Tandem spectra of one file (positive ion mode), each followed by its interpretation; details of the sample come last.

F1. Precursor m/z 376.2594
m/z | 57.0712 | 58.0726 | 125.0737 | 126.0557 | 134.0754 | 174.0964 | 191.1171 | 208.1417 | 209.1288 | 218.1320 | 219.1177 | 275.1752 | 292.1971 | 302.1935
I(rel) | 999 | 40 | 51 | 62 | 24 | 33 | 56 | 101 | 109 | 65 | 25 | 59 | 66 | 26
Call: [M+H]+ of C21H33N3O3, probably CC(C)(C)C(=O)Nc1cc(NC(=O)C(C)(C)C)cc(NC(=O)C(C)(C)C)c1. Confidence 0.71. tR 164 s.
Possible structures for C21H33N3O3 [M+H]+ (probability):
  CC(C)(C)C(=O)Nc1cc(NC(=O)C(C)(C)C)cc(NC(=O)C(C)(C)C)c1: 0.71
  none of these: 0.29
Annotated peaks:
  57.0712 C4H9+
  126.0557 C6H8NO2+
  191.1171 C11H15N2O+
  209.1288 C11H17N2O2+
  275.1752 C16H23N2O2+

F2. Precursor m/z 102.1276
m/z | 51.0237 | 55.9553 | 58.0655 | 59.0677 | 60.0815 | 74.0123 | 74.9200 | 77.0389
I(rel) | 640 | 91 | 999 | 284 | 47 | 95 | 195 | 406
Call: C6H16N+; most likely C6H15N as [M+H]+. No structure assigned. tR 173 s.

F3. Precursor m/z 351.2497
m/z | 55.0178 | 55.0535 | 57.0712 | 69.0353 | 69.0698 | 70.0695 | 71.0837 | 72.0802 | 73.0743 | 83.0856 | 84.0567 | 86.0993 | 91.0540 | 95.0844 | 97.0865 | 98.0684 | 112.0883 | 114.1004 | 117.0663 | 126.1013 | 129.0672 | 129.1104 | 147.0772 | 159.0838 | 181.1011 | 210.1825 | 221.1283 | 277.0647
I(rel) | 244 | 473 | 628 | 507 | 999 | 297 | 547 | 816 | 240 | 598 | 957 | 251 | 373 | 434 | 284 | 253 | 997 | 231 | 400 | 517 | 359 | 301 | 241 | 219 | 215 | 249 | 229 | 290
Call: C19H36NaO4+; most likely C19H36O4 as [M+Na]+. No structure assigned. Another ion of the same compound would help confirm this. Confidence 0.89. tR 183 s.
Annotated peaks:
  55.0178 C3H3O+
  55.0535 C4H7+
  57.0712 C4H9+
  69.0698 C5H9+
  83.0856 C6H11+
  91.0540 C7H7+
  147.0772 C8H12NaO+

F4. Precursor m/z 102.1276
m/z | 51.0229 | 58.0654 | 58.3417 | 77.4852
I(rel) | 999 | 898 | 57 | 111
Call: C6H16N+; most likely C6H15N as [M+H]+. No structure assigned. tR 188 s.

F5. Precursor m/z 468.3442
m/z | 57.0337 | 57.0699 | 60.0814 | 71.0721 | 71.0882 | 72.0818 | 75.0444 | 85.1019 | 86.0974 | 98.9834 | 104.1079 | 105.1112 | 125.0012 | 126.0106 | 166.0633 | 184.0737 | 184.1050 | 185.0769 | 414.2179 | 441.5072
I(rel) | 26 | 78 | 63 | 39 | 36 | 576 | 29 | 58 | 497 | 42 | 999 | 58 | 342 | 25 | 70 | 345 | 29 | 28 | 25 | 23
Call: Likely the lipid LPC O-15:0 (C23H50NO6P, [M+H]+). Confidence 0.82. tR 200 s.
Annotated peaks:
  57.0699 C4H9+
  60.0814 C3H10N+
  72.0818 C4H10N+
  85.1019 C6H13+
  86.0974 C5H12N+
  98.9834 H4O4P+
  104.1079 C5H14NO+
  125.0012 C2H6O4P+
  166.0633 C5H13NO3P+
  184.0737 C5H15NO4P+

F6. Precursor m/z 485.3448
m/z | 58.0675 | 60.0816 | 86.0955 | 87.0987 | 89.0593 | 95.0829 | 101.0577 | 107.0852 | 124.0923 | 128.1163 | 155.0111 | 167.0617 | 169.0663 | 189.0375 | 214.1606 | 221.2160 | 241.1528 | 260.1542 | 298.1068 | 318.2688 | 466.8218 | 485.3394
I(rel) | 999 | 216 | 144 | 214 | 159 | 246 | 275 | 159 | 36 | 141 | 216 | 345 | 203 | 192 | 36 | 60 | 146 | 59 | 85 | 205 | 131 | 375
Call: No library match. No formula scored well. Small ions: 89.0593 C4H9O2+, 86.0955 C5H12N+, 60.0816 C3H10N+. Possible markers: 89.0593 (polyethylene glycol unit). tR 209 s.

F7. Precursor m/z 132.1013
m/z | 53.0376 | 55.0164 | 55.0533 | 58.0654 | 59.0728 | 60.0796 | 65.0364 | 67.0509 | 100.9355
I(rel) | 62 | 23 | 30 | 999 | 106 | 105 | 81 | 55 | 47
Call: Likely Beta-alanine betaine, C[N+](C)(C)CCC(=O)[O-] or a close isomer (C6H13NO2, [M+H]+). Class: Organonitrogen compounds. Confidence 0.71. tR 215 s.
Possible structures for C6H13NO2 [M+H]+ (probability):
  Beta-alanine betaine, C[N+](C)(C)CCC(=O)[O-]: 0.71
  none of these: 0.29
Annotated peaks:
  53.0376 C4H5+
  58.0654 C3H8N+ dimethyliminium
  60.0796 C3H10N+ protonated trimethylamine

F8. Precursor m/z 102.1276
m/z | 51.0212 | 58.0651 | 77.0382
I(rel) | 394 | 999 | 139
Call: C6H16N+; most likely C6H15N as [M+H]+. No structure assigned. Confidence 0.92. tR 216 s.
Possible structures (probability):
  Triethylamine, CCN(CC)CC as [M+H]+: 0.40
  trimethyl(propyl)azanium, CCC[N+](C)(C)C as [M]+: 0.22
  N,N-dimethylbutylamine, CCCCN(C)C as [M+H]+: 0.05
  diethyl(dimethyl)azanium, CC[N+](C)(C)CC as [M]+: 0.04
  none of these: 0.29
Annotated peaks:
  58.0651 C3H8N+

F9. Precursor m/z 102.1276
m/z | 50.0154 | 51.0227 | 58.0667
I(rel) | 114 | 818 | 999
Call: Composition C6H16N+; not identified further. Some main peaks are unassigned, so the spectrum may be mixed. tR 223 s.

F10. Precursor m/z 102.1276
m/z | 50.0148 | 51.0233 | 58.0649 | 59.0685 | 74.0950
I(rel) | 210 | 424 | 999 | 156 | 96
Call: [M+H]+ of C6H15N, probably Triethylamine, CCN(CC)CC. Class: Organonitrogen compounds. Confidence 0.76. tR 234 s.
Possible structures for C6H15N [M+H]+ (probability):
  Triethylamine, CCN(CC)CC: 0.76
  none of these: 0.24
Annotated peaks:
  58.0649 C3H8N+
  74.0950 C4H12N+

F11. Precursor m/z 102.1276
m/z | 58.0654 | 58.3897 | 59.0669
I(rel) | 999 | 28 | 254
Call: C6H16N+; most likely C6H15N as [M+H]+. No structure assigned. A better scan would help confirm this. Confidence 0.89. tR 239 s.
Possible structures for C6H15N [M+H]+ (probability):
  Triethylamine, CCN(CC)CC: 0.27
  1,3-Dimethylbutylamine, CC(C)CC(C)N: 0.13
  Dipropylamine, CCCNCCC: 0.09
  none of these: 0.51
Annotated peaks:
  58.0654 C3H8N+

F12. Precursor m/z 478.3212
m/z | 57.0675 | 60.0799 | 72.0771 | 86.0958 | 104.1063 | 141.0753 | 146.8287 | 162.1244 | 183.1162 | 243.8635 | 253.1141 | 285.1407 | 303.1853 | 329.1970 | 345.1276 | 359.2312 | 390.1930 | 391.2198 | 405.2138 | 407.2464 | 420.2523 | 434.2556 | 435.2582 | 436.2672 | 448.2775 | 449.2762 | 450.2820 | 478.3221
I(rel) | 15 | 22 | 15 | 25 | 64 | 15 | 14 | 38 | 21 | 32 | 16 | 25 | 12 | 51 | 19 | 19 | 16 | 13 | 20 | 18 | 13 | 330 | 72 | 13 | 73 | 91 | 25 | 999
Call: Best ion formula, uncertain: C33H40N3+. A better scan would help confirm this. Confidence 0.88. tR 241 s.
Possible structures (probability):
  CCN=C1C=CC(=C(c2ccc(N(CC)CC)cc2)c2ccc(N(CC)CC)cc2)c2ccccc21 as [M+H]+: 0.31
  cascade blue, CCNc1cc(C(=C2C=CC(=[N+](CC)CC)C=C2)c2ccc(N(CC)CC)cc2)cc2ccccc12 as [M]+: 0.12
  none of these: 0.57
Annotated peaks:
  60.0799 C3H10N+
  86.0958 C5H12N+
  183.1162 C14H15+
  285.1407 C20H17N2+
  407.2464 C29H31N2+
  434.2556 C30H32N3+
  448.2775 C31H34N3+
  478.3221 precursor

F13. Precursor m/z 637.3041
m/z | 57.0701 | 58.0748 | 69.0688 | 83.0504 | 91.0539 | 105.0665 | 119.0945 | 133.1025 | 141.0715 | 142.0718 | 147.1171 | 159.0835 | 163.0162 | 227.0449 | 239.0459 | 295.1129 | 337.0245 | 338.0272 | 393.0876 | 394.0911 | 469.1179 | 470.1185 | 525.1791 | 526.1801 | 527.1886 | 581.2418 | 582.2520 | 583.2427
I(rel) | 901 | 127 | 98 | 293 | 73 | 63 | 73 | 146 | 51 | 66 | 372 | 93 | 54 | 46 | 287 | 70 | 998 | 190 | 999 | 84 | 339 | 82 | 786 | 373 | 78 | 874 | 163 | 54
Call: Best ion formula, uncertain: C33H51O8P2+. Confidence 0.80. tR 250 s.
Annotated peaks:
  57.0701 C4H9+
  69.0688 C5H9+
  83.0504 C5H7O+
  91.0539 C7H7+
  147.1171 C11H15+
  227.0449 C10H12O4P+
  295.1129 C22H15O+
  393.0876 C15H23O8P2+
  469.1179 C21H27O8P2+
  525.1791 C25H35O8P2+
  581.2418 C29H43O8P2+

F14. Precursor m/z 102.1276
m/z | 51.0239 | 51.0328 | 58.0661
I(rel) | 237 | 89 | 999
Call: C6H16N+; most likely C6H15N as [M+H]+. No structure assigned. Class: Organonitrogen compounds. Confidence 0.96. tR 252 s.
Possible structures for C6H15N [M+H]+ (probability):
  Triethylamine, CCN(CC)CC: 0.38
  Dipropylamine, CCCNCCC: 0.09
  1,3-Dimethylbutylamine, CC(C)CC(C)N: 0.09
  N,N-dimethylbutylamine, CCCCN(C)C: 0.06
  none of these: 0.38
Annotated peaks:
  58.0661 C3H8N+

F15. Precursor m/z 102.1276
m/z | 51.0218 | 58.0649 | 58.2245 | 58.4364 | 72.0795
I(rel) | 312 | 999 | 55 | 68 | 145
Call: C6H16N+; most likely C6H15N as [M+H]+. No structure assigned. Class: Organonitrogen compounds. Confidence 0.98. tR 254 s.
Possible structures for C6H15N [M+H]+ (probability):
  Triethylamine, CCN(CC)CC: 0.38
  1,3-Dimethylbutylamine, CC(C)CC(C)N: 0.09
  Dipropylamine, CCCNCCC: 0.08
  hexylamine, CCCCCCN: 0.08
  N,N-dimethylbutylamine, CCCCN(C)C: 0.07
  none of these: 0.30
Annotated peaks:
  58.0649 C3H8N+
  72.0795 C4H10N+

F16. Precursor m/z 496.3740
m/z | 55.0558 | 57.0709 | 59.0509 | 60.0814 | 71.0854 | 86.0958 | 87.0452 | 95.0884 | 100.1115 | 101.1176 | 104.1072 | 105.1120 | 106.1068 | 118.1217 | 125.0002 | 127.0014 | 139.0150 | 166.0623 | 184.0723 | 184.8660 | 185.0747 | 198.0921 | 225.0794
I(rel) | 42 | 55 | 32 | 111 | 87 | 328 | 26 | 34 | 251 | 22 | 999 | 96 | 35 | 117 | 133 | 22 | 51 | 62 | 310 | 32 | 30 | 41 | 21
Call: A weak lead: LPC O-17:0, C25H54NO6P, [M+H]+. Confidence 0.63. tR 256 s.
Annotated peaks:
  57.0709 C4H9+
  60.0814 C3H10N+
  71.0854 C5H11+
  86.0958 C5H12N+
  100.1115 C6H14N+
  104.1072 C5H14NO+
  118.1217 C6H16NO+
  125.0002 C2H6O4P+
  139.0150 C3H8O4P+
  166.0623 C5H13NO3P+
  184.0723 C5H15NO4P+

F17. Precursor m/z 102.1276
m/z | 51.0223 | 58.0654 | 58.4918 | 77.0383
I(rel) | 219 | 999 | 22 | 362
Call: C6H16N+; most likely C6H15N as [M+H]+. No structure assigned. Class: Organonitrogen compounds. Confidence 0.92. tR 267 s.
Possible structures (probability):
  Triethylamine, CCN(CC)CC as [M+H]+: 0.40
  trimethyl(propyl)azanium, CCC[N+](C)(C)C as [M]+: 0.22
  N,N-dimethylbutylamine, CCCCN(C)C as [M+H]+: 0.05
  diethyl(dimethyl)azanium, CC[N+](C)(C)CC as [M]+: 0.04
  none of these: 0.29
Annotated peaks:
  58.0654 C3H8N+

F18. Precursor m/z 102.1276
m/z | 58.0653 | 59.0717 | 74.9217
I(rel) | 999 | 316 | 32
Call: C6H16N+; most likely C6H15N as [M+H]+. No structure assigned. Class: Organonitrogen compounds. Confidence 0.98. tR 269 s.
Possible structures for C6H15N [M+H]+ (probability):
  Triethylamine, CCN(CC)CC: 0.35
  Dipropylamine, CCCNCCC: 0.07
  hexylamine, CCCCCCN: 0.06
  none of these: 0.52
Annotated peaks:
  58.0653 C3H8N+

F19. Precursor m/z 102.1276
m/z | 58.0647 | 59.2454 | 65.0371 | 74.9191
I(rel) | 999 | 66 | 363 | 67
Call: C6H16N+; most likely C6H15N as [M+H]+. No structure assigned. Class: Organonitrogen compounds. Confidence 0.95. tR 273 s.
Possible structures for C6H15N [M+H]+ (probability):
  Triethylamine, CCN(CC)CC: 0.38
  1,3-Dimethylbutylamine, CC(C)CC(C)N: 0.12
  Dipropylamine, CCCNCCC: 0.12
  none of these: 0.38
Annotated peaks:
  58.0647 C3H8N+

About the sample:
Study organism: Marine sponges, algae and tunicates
Study design: The study prioritised one sponge extract containing a new alkaloid family.
Sample metadata: method: UPLC-QTOF MS/MS, Agilent 6545; material: marine sponge n-BuOH extract; extract: n-BuOH partition of EtOH extract
Title: Marine Specimens Lab
